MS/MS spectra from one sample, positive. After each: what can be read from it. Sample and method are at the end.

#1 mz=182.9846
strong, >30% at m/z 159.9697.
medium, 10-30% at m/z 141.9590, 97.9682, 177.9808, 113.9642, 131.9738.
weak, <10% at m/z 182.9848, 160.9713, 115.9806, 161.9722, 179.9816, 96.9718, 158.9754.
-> Likely inorganic or metal-containing ion. Estimated probability 0.80. Elutes at 10.0 min.

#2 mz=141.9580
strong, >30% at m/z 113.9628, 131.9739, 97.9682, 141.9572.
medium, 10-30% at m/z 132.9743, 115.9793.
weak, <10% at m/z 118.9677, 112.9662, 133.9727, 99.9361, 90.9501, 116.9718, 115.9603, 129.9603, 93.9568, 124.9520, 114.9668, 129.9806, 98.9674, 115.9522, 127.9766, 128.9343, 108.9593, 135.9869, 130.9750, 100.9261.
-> Likely inorganic or metal-containing ion. Estimated probability 0.80. Elutes at 10.0 min.

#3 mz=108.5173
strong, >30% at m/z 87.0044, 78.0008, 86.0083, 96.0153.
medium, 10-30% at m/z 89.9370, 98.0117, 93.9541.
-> Likely inorganic or metal-containing ion. A better scan would help confirm this. Estimated probability 0.75. Elutes at 10.0 min.

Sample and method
Sample origin: Homo sapiens
MS platform: maXis
Preparation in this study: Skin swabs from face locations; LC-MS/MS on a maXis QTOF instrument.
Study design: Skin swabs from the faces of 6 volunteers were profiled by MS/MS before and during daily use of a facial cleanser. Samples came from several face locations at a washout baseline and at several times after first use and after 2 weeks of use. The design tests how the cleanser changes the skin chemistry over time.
Sample: time: day 1, 8 hours after first use; material: facial skin swab; treatment: Colgate facial cleanser
Title: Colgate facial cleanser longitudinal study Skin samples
